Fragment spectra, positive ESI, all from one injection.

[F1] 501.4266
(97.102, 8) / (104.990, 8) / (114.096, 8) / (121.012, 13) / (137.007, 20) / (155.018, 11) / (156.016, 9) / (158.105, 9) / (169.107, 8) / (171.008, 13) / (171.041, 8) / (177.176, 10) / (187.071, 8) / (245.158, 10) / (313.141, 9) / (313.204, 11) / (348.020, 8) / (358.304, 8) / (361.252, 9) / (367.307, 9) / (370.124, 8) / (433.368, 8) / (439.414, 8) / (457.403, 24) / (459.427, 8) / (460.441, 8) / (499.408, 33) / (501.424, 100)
Losses from the precursor: C5H8 to 433.368. Fragments with one fitting formula: 97.102 C7H13+. No formula scored well. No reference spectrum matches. It comes off at 2.8 min.

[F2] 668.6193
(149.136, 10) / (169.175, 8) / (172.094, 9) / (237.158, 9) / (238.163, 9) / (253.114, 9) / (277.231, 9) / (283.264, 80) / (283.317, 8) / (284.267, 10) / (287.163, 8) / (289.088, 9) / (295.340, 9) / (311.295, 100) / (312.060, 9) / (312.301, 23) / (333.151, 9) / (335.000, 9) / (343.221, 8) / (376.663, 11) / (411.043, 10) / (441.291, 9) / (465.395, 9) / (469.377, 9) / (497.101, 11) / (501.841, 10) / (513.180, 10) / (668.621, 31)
Tentative composition C41H82NO5+. Confidence 0.70. It comes off at 6.5 min.
Annotated peaks: 238.163: C10H24NO5+; 283.264: C18H35O2+; 311.295: C20H39O2+; 668.621: precursor

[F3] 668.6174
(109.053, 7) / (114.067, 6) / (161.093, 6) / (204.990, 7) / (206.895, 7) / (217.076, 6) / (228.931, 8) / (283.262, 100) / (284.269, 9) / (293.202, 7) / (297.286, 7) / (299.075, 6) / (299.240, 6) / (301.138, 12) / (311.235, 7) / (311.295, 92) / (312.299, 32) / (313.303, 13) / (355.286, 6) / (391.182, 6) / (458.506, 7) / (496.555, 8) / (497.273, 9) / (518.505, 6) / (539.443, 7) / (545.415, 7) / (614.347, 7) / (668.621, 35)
Tentative composition C41H82NO5+. Confidence 0.57. It comes off at 10.7 min.
Annotated peaks: 283.262: C18H35O2+; 299.240: C21H31O+; 311.235: C22H31O+; 311.295: C20H39O2+; 355.286: C21H39O4+; 668.621: precursor

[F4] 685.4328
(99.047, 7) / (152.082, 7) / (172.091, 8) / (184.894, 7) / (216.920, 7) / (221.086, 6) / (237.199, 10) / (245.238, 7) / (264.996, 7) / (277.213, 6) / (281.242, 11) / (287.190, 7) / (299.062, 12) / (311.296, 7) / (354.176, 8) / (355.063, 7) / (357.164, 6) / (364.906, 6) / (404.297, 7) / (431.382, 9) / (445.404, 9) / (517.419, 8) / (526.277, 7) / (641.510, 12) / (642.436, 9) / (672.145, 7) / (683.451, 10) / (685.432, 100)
Tentative composition C42H63NaO4P+. Another ion of the same compound would help confirm this. It comes off at 2.9 min.

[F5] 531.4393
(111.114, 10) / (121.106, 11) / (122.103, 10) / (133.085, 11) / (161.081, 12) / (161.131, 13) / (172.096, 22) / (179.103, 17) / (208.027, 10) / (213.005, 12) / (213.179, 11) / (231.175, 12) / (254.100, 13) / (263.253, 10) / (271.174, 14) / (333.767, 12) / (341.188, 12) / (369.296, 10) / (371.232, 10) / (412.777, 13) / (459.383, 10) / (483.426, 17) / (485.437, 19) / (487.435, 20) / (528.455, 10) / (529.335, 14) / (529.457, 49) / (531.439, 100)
Losses from the precursor: CH2O2 to 485.437. No formula scored well. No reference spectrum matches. It comes off at 6.8 min.

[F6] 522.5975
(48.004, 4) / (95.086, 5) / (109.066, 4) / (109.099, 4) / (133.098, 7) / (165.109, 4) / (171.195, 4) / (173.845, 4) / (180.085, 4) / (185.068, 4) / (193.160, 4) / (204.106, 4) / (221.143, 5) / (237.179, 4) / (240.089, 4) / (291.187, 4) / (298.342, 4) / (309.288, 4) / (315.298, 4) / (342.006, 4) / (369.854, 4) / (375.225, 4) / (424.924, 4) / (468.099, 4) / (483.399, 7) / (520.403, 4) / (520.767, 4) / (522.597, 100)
Tentative composition C36H76N+. The call may need more than this one scan. It comes off at 10.7 min.

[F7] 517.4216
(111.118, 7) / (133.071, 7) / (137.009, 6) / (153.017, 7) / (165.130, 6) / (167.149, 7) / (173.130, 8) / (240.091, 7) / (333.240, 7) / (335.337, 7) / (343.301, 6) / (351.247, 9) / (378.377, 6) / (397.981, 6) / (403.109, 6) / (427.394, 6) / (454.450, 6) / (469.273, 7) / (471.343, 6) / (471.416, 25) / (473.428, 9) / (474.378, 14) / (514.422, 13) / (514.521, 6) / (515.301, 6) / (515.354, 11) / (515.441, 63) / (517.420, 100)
Losses from the precursor: CH2O2 to 471.416. Fragments with one fitting formula: 111.118 C8H15+. No formula scored well. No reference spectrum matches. It comes off at 10.9 min.

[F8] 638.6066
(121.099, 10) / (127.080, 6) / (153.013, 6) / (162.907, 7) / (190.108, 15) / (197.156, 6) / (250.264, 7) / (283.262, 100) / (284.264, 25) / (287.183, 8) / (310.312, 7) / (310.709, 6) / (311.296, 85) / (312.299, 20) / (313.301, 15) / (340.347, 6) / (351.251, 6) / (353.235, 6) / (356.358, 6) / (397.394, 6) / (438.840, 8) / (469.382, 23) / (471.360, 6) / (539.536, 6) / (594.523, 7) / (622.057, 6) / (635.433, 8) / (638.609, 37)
Tentative composition C40H80NO4+. Confidence 0.57. It comes off at 11.0 min.
Annotated peaks: 190.108: C8H16NO4+; 197.156: C12H21O2+; 283.262: C18H35O2+; 310.312: C20H40NO+; 311.296: C20H39O2+; 539.536: C35H71O3+ loss of C5H9NO; 638.609: precursor

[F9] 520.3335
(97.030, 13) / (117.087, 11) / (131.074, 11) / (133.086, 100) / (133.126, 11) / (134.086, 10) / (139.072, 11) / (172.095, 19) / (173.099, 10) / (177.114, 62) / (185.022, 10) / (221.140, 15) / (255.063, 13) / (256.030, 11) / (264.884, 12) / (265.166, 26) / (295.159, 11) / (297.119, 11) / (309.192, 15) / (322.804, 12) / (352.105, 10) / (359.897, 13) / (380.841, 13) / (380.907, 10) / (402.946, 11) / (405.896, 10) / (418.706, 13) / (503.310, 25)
Likely undecaethylene glycol, OCCOCCOCCOCCOCCOCCOCCOCCOCCOCCOCCO (C22H46O12, [M+NH4]+). Confidence 0.83. It comes off at 5.4 min.
Annotated peaks: 97.030: C5H5O2+; 133.086: C6H13O3+; 177.114: C8H17O4+; 221.140: C10H21O5+; 265.166: C12H25O6+; 503.310: C22H47O12+ loss of NH3
Possible structures for C22H46O12 [M+NH4]+ (probability): undecaethylene glycol, OCCOCCOCCOCCOCCOCCOCCOCCOCCOCCOCCO: 83%; something else: 17%

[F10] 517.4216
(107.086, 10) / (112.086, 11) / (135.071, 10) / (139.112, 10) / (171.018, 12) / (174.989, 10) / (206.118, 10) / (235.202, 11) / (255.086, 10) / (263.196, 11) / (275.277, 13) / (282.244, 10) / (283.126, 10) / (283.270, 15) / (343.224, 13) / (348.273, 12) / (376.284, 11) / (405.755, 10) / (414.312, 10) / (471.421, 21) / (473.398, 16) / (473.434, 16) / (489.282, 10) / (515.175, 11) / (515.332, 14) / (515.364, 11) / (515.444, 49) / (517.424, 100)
Losses from the precursor: CO2 to 473.434, CH2O2 to 471.421. No formula scored well. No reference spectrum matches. It comes off at 6.7 min.

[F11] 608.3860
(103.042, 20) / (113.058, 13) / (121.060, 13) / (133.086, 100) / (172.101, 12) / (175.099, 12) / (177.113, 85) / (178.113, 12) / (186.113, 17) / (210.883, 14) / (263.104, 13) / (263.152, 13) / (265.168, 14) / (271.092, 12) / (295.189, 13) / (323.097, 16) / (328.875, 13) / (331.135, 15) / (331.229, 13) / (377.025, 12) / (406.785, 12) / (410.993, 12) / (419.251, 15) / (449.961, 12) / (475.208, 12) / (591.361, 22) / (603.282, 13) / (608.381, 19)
Best structure, with high confidence: HO-PEG13-OH, OCCOCCOCCOCCOCCOCCOCCOCCOCCOCCOCCOCCOCCO (C26H54O14, [M+NH4]+). It comes off at 1.5 min.

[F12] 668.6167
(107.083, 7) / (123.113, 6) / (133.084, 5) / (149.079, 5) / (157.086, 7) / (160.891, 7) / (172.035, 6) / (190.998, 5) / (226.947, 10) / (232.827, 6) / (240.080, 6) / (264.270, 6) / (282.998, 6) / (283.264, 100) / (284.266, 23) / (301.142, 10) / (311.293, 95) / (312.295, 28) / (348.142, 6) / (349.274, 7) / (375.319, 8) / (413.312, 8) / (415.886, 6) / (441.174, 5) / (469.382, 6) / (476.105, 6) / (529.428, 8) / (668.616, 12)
Tentative composition C41H82NO5+. Confidence 0.57. It comes off at 3.1 min.
Annotated peaks: 157.086: C8H13O3+; 264.270: C18H34N+; 283.264: C18H35O2+; 311.293: C20H39O2+; 349.274: C22H37O3+; 668.616: precursor

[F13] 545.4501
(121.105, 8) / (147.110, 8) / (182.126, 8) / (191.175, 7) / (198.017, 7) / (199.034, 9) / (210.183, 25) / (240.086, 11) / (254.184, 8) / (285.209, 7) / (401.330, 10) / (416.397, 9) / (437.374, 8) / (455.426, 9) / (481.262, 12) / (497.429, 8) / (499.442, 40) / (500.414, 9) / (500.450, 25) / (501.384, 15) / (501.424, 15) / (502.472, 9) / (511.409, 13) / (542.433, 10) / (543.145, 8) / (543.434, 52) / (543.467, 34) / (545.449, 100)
Losses from the precursor: CH2O2 to 499.442. No formula scored well. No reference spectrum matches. It comes off at 2.9 min.

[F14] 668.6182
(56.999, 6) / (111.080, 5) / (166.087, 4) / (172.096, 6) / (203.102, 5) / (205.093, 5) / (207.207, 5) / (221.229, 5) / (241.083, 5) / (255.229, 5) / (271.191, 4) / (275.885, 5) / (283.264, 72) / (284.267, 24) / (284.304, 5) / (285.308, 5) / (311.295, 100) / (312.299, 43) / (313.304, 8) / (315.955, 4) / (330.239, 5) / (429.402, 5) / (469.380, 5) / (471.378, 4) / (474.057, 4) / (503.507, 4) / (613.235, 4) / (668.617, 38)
Tentative composition C41H82NO5+. It comes off at 6.9 min.
Annotated peaks: 56.999: C2HO2+; 111.080: C7H11O+; 166.087: C9H12NO2+; 172.096: C8H14NO3+; 221.229: C16H29+; 271.191: C15H27O4+; 283.264: C18H35O2+; 311.295: C20H39O2+; 668.617: precursor

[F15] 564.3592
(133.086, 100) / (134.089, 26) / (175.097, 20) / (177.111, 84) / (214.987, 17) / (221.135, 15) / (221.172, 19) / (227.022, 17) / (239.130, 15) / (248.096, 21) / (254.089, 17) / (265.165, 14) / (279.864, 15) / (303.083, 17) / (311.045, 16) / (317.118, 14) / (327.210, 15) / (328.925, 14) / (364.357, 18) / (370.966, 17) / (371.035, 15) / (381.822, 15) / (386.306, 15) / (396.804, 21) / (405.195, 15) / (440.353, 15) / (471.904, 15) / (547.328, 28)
Likely dodecaethylene glycol, OCCOCCOCCOCCOCCOCCOCCOCCOCCOCCOCCOCCO (C24H50O13, [M+NH4]+). It comes off at 9.5 min.

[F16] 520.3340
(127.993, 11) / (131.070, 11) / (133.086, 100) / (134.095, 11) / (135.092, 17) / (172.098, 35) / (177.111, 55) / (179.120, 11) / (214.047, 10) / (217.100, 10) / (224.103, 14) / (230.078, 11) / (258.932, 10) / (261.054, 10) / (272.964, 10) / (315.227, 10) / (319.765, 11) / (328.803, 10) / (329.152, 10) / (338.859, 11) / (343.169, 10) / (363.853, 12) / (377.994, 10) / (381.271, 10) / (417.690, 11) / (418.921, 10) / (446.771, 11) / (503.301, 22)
Tentative composition C22H50NO12+. Confidence 0.74. It comes off at 9.4 min.
Annotated peaks: 131.070: C6H11O3+; 133.086: C6H13O3+; 172.098: C8H14NO3+; 177.111: C8H17O4+; 217.100: C17H13+; 503.301: C22H47O12+ loss of NH3

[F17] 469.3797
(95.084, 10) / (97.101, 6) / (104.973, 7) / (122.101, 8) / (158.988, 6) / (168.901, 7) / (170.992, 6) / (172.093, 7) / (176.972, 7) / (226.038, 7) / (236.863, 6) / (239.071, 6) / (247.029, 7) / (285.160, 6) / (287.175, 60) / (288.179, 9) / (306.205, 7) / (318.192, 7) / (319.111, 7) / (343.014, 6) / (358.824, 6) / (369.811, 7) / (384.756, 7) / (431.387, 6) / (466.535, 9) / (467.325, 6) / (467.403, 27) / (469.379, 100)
Tentative composition C26H55NaO3P+. This scan alone may not settle the call. It comes off at 7.3 min.

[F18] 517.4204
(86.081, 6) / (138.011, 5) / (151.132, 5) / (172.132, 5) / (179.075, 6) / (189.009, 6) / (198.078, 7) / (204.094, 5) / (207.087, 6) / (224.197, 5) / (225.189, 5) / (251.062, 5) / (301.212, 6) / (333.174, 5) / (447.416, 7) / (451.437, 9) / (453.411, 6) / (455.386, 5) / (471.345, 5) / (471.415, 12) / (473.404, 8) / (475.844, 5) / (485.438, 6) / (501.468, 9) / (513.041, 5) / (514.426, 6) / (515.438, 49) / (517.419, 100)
Losses from the precursor: CH2O2 to 471.415. No formula scored well. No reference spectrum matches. It comes off at 3.2 min.

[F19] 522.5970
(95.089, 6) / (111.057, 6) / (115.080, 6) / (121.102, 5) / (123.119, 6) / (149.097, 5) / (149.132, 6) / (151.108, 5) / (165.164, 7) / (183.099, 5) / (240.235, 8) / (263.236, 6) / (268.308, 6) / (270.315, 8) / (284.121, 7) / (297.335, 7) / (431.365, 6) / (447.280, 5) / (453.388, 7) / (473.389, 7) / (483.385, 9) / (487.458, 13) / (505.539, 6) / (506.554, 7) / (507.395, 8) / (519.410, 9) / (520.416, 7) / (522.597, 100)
Tentative composition C36H76N+. It comes off at 7.0 min.

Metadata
Instrument: maXis
Run type: blank
Data set: Cave Bacteria Metabolic Profiling
